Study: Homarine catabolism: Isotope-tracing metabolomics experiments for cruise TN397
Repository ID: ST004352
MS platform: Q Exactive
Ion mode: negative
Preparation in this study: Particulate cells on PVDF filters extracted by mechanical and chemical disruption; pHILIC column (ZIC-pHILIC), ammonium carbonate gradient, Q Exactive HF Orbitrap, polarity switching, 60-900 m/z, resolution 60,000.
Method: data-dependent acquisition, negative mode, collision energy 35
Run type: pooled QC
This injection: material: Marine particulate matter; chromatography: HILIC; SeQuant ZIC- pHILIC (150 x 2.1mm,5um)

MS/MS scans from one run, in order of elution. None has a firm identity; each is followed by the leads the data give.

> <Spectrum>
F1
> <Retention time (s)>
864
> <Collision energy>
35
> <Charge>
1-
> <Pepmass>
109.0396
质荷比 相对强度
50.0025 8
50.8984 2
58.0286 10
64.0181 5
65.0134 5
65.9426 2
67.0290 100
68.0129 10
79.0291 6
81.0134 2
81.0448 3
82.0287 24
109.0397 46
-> Likely formula C5H6N2O ([M-H]-, ion C5H5N2O-). A better scan would help confirm this.
Peak assignments: 50.0025: C3N- (C2H5NO lost); 64.0181: C4H2N- (CH3NO lost); 65.0134: C3HN2- (C2H4O lost); 67.0290: C3H3N2- (C2H2O lost); 68.0129: C3H2NO- (C2H3N lost); 79.0291: C4H3N2- (CH2O lost); 82.0287: C4H4NO- (HCN lost); 109.0397: C5H5N2O- (precursor)
Chance of each structure for C5H6N2O [M-H]-: N-[(Z)-2-cyanoethenyl]acetamide, CC(=O)NC=CC#N, p=0.45; N-(1-cyanoethenyl)acetamide, C=C(C#N)NC(C)=O, p=0.11; 1-Acetylimidazole, CC(=O)n1ccnc1, p=0.03; other, p=0.41

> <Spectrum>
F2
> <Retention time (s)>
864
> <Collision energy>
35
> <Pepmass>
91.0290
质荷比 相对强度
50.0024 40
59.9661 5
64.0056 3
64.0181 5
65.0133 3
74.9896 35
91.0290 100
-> Ion formula probably C5H3N2-. This ion alone may not settle the call. The spectrum may be mixed.
Peak assignments: 50.0024: C3N- (C2H3N lost); 64.0181: C4H2N- (HCN lost); 65.0133: C3HN2- (C2H2 lost); 91.0290: C5H3N2- (precursor)

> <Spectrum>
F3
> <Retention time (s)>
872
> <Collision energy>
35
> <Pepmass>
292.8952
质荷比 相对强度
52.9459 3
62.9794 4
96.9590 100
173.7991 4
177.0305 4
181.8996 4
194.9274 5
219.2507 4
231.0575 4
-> Reads as inorganic or metal-containing ion.
